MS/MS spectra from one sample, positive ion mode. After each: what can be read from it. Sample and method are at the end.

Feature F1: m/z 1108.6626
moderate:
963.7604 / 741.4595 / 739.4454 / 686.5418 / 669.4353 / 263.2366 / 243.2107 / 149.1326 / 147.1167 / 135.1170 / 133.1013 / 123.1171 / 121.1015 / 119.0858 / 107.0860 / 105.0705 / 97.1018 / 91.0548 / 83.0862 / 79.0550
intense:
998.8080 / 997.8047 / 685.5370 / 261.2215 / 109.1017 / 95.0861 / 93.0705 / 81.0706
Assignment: By mass alone: 109.1017 C8H13+, 107.0860 C8H11+, 105.0705 C8H9+, 97.1018 C7H13+, 95.0861 C7H11+, 93.0705 C7H9+, 91.0548 C7H7+, 83.0862 C6H11+, 81.0706 C6H9+, 79.0550 C6H7+. No confident formula. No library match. It comes off at 15.0 min.

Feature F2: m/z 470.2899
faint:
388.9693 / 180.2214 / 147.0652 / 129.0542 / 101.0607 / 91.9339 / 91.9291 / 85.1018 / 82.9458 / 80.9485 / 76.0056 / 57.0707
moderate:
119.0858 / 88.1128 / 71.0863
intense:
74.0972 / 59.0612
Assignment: By mass alone: 88.1128 C5H14N+, 74.0972 C4H12N+, 71.0863 C5H11+, 59.0612 C2H7N2+, 57.0707 C4H9+. No confident formula. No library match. It comes off at 2.5 min.

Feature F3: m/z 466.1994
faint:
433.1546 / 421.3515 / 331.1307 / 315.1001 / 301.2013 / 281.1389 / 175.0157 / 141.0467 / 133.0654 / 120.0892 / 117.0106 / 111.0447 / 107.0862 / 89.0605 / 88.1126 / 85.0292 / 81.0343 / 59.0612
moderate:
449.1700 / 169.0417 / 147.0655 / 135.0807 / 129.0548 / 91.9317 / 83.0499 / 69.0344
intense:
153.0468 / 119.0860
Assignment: Ion formula probably C24H33ClNO6+. Another ion of the same compound would help confirm this. It comes off at 2.4 min.
Annotated peaks: 69.0344 C4H5O+ | 83.0499 C5H7O+ | 85.0292 C4H5O2+ | 107.0862 C8H11+ | 111.0447 C6H7O2+ | 119.0860 C9H11+ | 129.0548 C6H9O3+ | 135.0807 C9H11O+ | 141.0467 C8H10Cl+ | 147.0655 C6H11O4+ | 153.0468 C9H10Cl+ | 169.0417 C9H10ClO+ | 175.0157 C7H8ClO3+ | 301.2013 C16H29O5+ | 315.1001 C15H20ClO5+ | 331.1307 C16H24ClO5+

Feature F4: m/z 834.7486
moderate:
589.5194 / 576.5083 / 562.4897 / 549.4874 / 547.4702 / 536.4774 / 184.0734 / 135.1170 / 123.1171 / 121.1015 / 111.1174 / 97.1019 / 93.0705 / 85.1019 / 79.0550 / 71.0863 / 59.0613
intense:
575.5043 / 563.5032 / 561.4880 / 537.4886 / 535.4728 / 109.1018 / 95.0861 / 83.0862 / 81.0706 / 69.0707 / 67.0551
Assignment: By mass alone: 111.1174 C8H15+, 109.1018 C8H13+, 97.1019 C7H13+, 95.0861 C7H11+, 93.0705 C7H9+, 85.1019 C6H13+, 83.0862 C6H11+, 81.0706 C6H9+, 79.0550 C6H7+, 71.0863 C5H11+, 69.0707 C5H9+, 67.0551 C5H7+, 59.0613 C2H7N2+. No confident formula. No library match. It comes off at 16.3 min.

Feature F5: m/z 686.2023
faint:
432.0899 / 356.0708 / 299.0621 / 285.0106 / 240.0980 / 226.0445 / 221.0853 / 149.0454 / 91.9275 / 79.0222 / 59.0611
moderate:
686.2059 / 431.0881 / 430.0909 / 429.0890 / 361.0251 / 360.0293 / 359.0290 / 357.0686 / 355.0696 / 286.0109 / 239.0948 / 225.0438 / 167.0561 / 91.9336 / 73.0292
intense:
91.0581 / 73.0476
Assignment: Likely siloxane background ion. It comes off at 11.5 min.

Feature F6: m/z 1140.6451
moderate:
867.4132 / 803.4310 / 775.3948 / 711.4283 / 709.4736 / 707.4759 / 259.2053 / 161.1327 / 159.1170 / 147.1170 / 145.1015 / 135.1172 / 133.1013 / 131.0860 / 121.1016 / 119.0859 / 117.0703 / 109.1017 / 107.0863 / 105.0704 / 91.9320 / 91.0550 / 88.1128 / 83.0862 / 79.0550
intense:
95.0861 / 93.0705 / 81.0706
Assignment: By mass alone: 131.0860 C10H11+, 117.0703 C9H9+, 109.1017 C8H13+, 107.0863 C8H11+, 105.0704 C8H9+, 95.0861 C7H11+, 93.0705 C7H9+, 91.0550 C7H7+, 88.1128 C5H14N+, 83.0862 C6H11+, 81.0706 C6H9+, 79.0550 C6H7+. No confident formula. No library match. It comes off at 14.2 min.

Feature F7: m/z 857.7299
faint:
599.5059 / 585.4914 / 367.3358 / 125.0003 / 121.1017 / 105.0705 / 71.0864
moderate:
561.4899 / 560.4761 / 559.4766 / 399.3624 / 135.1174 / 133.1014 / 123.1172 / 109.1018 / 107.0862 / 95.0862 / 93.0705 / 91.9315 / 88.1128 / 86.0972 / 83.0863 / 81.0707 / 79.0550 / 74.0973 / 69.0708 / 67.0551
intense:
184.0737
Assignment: By mass alone: 135.1174 C10H15+, 121.1017 C9H13+, 109.1018 C8H13+, 107.0862 C8H11+, 105.0705 C8H9+, 95.0862 C7H11+, 93.0705 C7H9+, 88.1128 C5H14N+, 86.0972 C5H12N+, 83.0863 C6H11+, 81.0707 C6H9+, 79.0550 C6H7+, 74.0973 C4H12N+, 71.0864 C5H11+, 69.0708 C5H9+, 67.0551 C5H7+. No confident formula. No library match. It comes off at 15.7 min.

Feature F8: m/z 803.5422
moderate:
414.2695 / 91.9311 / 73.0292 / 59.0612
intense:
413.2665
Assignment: Ion formula probably C48H76NaO8+. It comes off at 7.0 min.
Annotated peaks: 73.0292 C3H5O2+ | 413.2665 C24H38NaO4+

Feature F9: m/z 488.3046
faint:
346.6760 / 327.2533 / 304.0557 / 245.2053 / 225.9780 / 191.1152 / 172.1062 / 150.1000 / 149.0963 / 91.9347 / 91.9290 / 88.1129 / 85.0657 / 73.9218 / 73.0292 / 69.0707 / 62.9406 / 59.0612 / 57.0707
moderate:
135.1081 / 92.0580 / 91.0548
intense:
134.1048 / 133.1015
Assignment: By mass alone: 91.0548 C7H7+, 59.0612 C2H7N2+. No confident formula. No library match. It comes off at 3.9 min.

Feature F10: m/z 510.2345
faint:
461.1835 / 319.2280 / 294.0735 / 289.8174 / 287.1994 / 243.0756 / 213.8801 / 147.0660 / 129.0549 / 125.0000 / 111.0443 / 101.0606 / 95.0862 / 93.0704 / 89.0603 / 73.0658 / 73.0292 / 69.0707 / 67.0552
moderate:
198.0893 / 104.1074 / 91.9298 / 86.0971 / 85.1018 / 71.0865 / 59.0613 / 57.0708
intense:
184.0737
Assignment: By mass alone: 104.1074 C5H14NO+, 95.0862 C7H11+, 93.0704 C7H9+, 89.0603 C4H9O2+, 86.0971 C5H12N+, 85.1018 C6H13+, 73.0292 C3H5O2+, 71.0865 C5H11+, 59.0613 C2H7N2+, 57.0708 C4H9+. No confident formula. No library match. It comes off at 4.1 min.

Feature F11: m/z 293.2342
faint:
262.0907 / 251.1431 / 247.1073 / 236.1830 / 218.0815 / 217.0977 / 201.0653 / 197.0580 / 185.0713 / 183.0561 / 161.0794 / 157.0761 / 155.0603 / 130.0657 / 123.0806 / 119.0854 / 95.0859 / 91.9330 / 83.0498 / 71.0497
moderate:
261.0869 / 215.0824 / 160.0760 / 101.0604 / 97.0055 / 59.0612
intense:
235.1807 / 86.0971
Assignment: By mass alone: 86.0971 C5H12N+, 59.0612 C2H7N2+. No confident formula. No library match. It comes off at 1.9 min.

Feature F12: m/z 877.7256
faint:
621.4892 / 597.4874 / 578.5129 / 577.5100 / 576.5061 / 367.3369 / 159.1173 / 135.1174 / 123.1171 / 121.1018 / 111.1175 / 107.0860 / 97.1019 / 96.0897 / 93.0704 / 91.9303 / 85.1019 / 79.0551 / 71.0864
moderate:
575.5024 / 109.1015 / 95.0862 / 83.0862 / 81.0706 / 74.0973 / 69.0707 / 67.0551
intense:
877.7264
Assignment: Ion formula probably C55H98NaO6+. Class: Glycerolipids. It comes off at 16.1 min.
Annotated peaks: 67.0551 C5H7+ | 69.0707 C5H9+ | 71.0864 C5H11+ | 79.0551 C6H7+ | 81.0706 C6H9+ | 83.0862 C6H11+ | 85.1019 C6H13+ | 93.0704 C7H9+ | 95.0862 C7H11+ | 97.1019 C7H13+ | 107.0860 C8H11+ | 109.1015 C8H13+ | 111.1175 C8H15+ | 121.1018 C9H13+ | 123.1171 C9H15+ | 135.1174 C10H15+ | 159.1173 C12H15+ | 621.4892 C39H66NaO4+ | 877.7264 C55H98NaO6+ (precursor)

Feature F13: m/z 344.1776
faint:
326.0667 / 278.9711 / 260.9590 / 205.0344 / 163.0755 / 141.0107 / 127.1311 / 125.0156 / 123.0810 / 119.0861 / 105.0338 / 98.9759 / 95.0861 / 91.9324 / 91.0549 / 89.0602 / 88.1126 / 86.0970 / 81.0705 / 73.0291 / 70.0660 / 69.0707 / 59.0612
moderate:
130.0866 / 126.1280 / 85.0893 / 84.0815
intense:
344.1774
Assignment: By mass alone: 126.1280 C8H16N+, 119.0861 C9H11+, 91.0549 C7H7+, 89.0602 C4H9O2+, 88.1126 C5H14N+, 86.0970 C5H12N+, 84.0815 C5H10N+, 69.0707 C5H9+, 59.0612 C2H7N2+. No confident formula. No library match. It comes off at 2.0 min.

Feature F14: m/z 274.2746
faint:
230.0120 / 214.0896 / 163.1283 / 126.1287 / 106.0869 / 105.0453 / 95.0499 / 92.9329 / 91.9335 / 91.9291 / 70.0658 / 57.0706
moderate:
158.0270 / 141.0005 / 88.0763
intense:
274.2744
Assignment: The ion is C16H36NO2+. It comes off at 4.0 min.

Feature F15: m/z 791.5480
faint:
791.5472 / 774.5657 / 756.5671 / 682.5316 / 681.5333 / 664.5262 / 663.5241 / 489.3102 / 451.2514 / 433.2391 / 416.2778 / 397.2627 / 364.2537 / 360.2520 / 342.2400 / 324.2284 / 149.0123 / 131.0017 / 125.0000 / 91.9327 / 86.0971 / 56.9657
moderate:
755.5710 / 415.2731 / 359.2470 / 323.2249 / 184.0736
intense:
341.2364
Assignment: Ion formula probably C44H81NaO8P+. Another ion of the same compound would help confirm this. It comes off at 6.8 min.
Annotated peaks: 323.2249 C19H31O4+

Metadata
Species: Homo sapiens
Mass spectrometer: Q-Exactive
Preparation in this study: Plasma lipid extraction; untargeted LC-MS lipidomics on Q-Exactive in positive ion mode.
Method: positive mode LC-MS, Q-Exactive
Material: plasma
Clinical group: early-stage lung cancer
Title: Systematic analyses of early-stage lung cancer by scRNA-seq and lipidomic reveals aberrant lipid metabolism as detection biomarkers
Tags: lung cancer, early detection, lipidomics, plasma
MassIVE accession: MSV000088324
